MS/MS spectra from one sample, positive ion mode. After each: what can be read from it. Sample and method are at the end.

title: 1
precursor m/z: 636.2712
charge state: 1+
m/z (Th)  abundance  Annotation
59.9239  0.033
81.0052  0.034
82.8787  0.036
85.0292  0.052  C4H5O2+
86.0969  0.341
94.8960  0.043
97.0292  0.038
107.0937  0.033
127.0393  0.096  C6H7O3+
132.1019  1.000
139.0209  0.040
145.0493  0.139  C6H9O4+
149.0039  0.036
149.8946  0.040
163.0601  0.231  C6H11O5+
214.8210  0.039
215.1676  0.043
278.1400  0.060  C15H20NO4+
303.2991  0.048
335.0532  0.077
335.0921  0.166  C20H15O5+
438.0251  0.051
531.4847  0.042
539.7180  0.043
549.6237  0.062
$$$$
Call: Tentative composition C24H46NO18+. A better scan would help confirm this. tR 2.0 min.

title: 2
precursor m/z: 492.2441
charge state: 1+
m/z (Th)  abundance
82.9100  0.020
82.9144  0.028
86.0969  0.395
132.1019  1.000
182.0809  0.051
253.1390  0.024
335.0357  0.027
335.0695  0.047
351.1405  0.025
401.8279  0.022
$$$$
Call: By mass alone: 132.1019 C6H14NO2+, 86.0969 C5H12N+. Possible markers: 86.0969 (leucine or isoleucine immonium). Candidate ion formulas, none certain: C22H38NO11+, score 0.61. tR 2.3 min.

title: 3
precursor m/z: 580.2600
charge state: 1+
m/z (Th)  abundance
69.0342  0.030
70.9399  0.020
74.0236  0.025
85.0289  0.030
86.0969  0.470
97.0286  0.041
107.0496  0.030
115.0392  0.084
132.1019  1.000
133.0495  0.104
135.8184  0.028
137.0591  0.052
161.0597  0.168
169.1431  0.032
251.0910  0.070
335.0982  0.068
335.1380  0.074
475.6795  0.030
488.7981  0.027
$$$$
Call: Candidate ion formulas, none certain: C25H42NO14+, score 0.89. Under C25H42NO14+: main product ions: 335.0982 C13H19O10+, 251.0910 C13H15O5+, 161.0597 C10H9O2+, 137.0591 C8H9O2+, 133.0495 C5H9O4+, 115.0392 C5H7O3+, 97.0286 C5H5O2+. tR 2.3 min.

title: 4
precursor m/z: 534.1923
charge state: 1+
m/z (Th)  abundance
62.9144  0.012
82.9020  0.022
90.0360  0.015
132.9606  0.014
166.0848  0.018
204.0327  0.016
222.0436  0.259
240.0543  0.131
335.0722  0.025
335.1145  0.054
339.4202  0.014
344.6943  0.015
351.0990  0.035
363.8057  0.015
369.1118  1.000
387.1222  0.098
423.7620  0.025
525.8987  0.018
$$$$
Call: Candidate ion formulas, none certain: C28H33NNaO6S+, score 0.15. tR 2.6 min.

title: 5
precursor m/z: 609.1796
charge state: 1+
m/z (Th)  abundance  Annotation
73.9851  0.028
82.9179  0.046
97.9321  0.031
98.0040  0.030
200.1961  0.039
335.0136  0.056
335.0546  0.118
335.1304  0.037  C12H24NaO9+
393.4220  0.035
447.1262  0.482  C20H24NaO10+ loss of C6H10O5
586.6658  0.040
597.0319  0.034
609.1788  1.000  C26H34NaO15+ (precursor)
$$$$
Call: Tentative composition C26H34NaO15+. tR 3.7 min.

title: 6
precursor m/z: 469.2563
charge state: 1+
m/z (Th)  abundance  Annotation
53.9056  0.008
60.0563  0.050
66.0861  0.010
70.0658  0.076  C4H8N+
84.0812  0.011  C5H10N+
93.0706  0.015  C7H9+
112.0870  0.057  C5H10N3+
120.0808  0.037  C8H10N+
140.0819  0.040  C6H10N3O+
157.1082  0.083  C6H13N4O+
217.1337  0.032  C13H17N2O+
244.1450  0.027  C14H18N3O+
245.1284  0.023  C14H17N2O2+
259.1553  0.129  C14H19N4O+
276.1815  0.036  C14H22N5O+ loss of C10H11NO3
287.1500  0.022  C15H19N4O2+ loss of C9H14N2O2
304.1777  0.066  C15H22N5O2+ loss of C9H11NO2
305.1608  0.068  C15H21N4O3+ loss of C9H12N2O
313.1551  0.022  C18H21N2O3+ loss of C6H12N4O
322.1868  0.216  C15H24N5O3+ loss of C9H9NO
410.2072  0.014  C23H28N3O4+ loss of CH5N3
412.0299  0.011
423.0984  0.016
425.2385  0.015
425.3061  0.013
452.2298  0.148  C24H30N5O4+ loss of NH3
469.2562  1.000  C24H33N6O4+ (precursor)
$$$$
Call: Tentatively Arg-Phe-Phe, NC(N)=NCCCC(N)C(=O)NC(Cc1ccccc1)C(=O)NC(Cc1ccccc1)C(=O)O or a related isomer (C24H32N6O4, [M+H]+). Likely class: Polypeptides. tR 4.0 min.
Ranked candidates for C24H32N6O4 [M+H]+: Arg-Phe-Phe, NC(N)=NCCCC(N)C(=O)NC(Cc1ccccc1)C(=O)NC(Cc1ccccc1)C(=O)O, p=39% | Phe-Arg-Phe, NC(N)=NCCCC(NC(=O)C(N)Cc1ccccc1)C(=O)NC(Cc1ccccc1)C(=O)O, p=5% | none of these, p=56%

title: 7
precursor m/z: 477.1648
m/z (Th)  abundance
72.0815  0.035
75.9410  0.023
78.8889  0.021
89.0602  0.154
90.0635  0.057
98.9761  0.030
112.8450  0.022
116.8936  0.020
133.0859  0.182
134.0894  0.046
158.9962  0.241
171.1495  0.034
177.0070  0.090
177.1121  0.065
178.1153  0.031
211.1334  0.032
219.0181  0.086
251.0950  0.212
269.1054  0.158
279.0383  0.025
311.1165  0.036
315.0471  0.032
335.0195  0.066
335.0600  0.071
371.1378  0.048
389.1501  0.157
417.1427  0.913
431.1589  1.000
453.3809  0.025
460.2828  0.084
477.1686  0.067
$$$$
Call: Precursor loses CH2O2 to 431.1589. By mass alone: 133.0859 C6H13O3+, 89.0602 C4H9O2+. Possible markers: 133.0859 (polyethylene glycol unit), 89.0602 (polyethylene glycol unit). tR 4.0 min.

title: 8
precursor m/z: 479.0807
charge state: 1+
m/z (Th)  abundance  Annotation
54.0148  0.022
55.9709  0.016
219.1509  0.028
227.0529  0.046  C8H12NaO6+
231.0262  1.000  C10H8NaO5+
249.0349  0.039
271.0426  0.127  C9H12NaO8+
335.0013  0.038
335.0386  0.075  C13H12NaO9+ loss of C6H8O4
393.0792  0.031
435.0886  0.148
446.8060  0.022
479.0791  0.597  C19H20NaO13+ (precursor)
$$$$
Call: Likely formula C19H20O13 ([M+Na]+, ion C19H20NaO13+). tR 4.1 min.

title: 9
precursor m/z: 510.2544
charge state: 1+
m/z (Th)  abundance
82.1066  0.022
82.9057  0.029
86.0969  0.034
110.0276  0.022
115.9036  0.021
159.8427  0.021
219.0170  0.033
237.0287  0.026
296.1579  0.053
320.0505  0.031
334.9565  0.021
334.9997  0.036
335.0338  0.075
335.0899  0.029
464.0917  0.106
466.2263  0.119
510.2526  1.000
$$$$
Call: Tentative composition C22H40NO12+. A better scan would help confirm this. tR 4.1 min.

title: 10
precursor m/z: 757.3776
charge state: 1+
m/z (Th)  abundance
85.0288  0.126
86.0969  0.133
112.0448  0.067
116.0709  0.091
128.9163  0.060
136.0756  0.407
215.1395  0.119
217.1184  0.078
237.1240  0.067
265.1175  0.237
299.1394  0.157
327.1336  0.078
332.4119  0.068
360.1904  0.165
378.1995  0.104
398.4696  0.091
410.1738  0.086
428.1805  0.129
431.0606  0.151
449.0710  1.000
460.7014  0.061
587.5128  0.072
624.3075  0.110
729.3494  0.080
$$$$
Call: By mass alone: 136.0756 C8H10NO+, 116.0709 C5H10NO2+, 86.0969 C5H12N+, 85.0288 C4H5O2+. Possible markers: 136.0756 (tyrosine immonium). tR 4.1 min.

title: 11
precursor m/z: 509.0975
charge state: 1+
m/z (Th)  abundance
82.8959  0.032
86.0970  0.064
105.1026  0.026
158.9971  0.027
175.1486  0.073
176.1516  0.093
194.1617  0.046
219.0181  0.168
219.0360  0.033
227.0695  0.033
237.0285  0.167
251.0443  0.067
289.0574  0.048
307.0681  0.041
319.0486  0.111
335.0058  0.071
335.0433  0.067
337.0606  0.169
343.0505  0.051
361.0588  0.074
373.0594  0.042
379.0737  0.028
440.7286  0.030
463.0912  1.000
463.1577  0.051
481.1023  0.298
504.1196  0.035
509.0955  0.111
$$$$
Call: Precursor loses CO to 481.1023, CH2O2 to 463.0912. By mass alone: 86.0970 C5H12N+. Candidate ion formulas, none certain: C20H21N4O10S+, score 0.35. tR 4.1 min.

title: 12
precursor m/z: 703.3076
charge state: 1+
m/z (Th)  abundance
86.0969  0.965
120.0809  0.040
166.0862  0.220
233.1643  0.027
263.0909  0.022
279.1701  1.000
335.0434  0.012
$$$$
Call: By mass alone: 86.0969 C5H12N+. Possible markers: 86.0969 (leucine or isoleucine immonium). Candidate ion formulas, none certain: C35H47N2O13+, score 0.23. tR 4.3 min.

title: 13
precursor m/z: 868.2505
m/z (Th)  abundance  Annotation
245.0802  0.023
263.0911  1.000  C14H15O5+
264.0945  0.472
265.0968  0.219
354.0855  0.031
363.0910  0.139  C12H20NaO11+
444.1174  0.025
463.0895  0.025
481.1015  0.115  C12H26NaO18+
494.1328  0.015
625.1427  0.027
725.1738  0.038
$$$$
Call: Tentative composition C36H47NNaO22+. Another ion of the same compound would help confirm this. tR 4.3 min.

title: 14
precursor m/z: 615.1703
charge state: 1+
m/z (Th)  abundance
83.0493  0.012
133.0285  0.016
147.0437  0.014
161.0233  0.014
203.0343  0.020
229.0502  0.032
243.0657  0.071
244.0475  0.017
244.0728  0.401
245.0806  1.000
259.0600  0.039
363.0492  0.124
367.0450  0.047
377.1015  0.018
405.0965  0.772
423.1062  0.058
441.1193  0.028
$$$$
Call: Candidate ion formulas, none certain: C30H31O14+, score 0.90. If right, neutral C30H30O14, [M+H]+. Under C30H31O14+: peaks explained: 405.0965 C23H17O7+, 367.0450 C19H11O8+, 363.0492 C20H11O7+, 245.0806 C14H13O4+, 243.0657 C14H11O4+. tR 4.5 min.

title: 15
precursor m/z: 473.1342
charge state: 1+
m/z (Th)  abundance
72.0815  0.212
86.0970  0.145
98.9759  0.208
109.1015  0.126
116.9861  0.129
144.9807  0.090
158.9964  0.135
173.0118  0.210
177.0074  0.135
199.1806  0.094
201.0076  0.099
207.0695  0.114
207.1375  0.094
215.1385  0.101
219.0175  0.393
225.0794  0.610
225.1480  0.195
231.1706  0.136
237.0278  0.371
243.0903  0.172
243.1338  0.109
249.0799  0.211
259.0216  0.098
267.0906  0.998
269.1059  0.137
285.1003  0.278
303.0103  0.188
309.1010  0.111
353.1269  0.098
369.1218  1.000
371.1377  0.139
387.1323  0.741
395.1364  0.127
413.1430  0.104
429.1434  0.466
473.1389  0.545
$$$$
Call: By mass alone: 109.1015 C8H13+, 86.0970 C5H12N+, 72.0815 C4H10N+. tR 4.5 min.

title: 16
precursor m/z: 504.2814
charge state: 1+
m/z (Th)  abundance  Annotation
65.9970  0.014
72.0816  0.074  C4H10N+
86.0971  0.024
98.0969  0.028
120.0811  0.028
126.1280  0.050  C8H16N+
137.0596  0.037
155.1176  0.129  C8H15N2O+
157.0979  0.024
163.0385  0.028
166.0863  0.051  C9H12NO2+
183.1128  1.000  C9H15N2O2+
183.1488  0.058  C10H19N2O+
211.1440  0.029
223.1081  0.055  C11H15N2O3+
254.1855  0.092
282.1811  0.238  C14H24N3O3+
312.1315  0.029
322.1750  0.032
334.9931  0.019
335.0271  0.025
335.0596  0.026
339.2019  0.148  C16H27N4O4+ loss of C9H11NO2
486.2725  0.038
504.2810  0.075  C25H38N5O6+ (precursor)
$$$$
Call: Tentative composition C25H38N5O6+. tR 4.5 min.
Ranked candidates for C25H39N5O7 [M+H-H2O]+: CC(C)C(NC(=O)C(N)CCC(=O)O)C(=O)NC(CCCCN)C(=O)NC(Cc1ccccc1)C(=O)O, p=11% | none of these, p=89%

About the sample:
Source: Levisticum officinale
MS platform: Orbitrap Fusion
Setting: botanical garden, adult live plants
Material: leaf
Title: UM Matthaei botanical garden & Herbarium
Tags: Plant peptides
Accession: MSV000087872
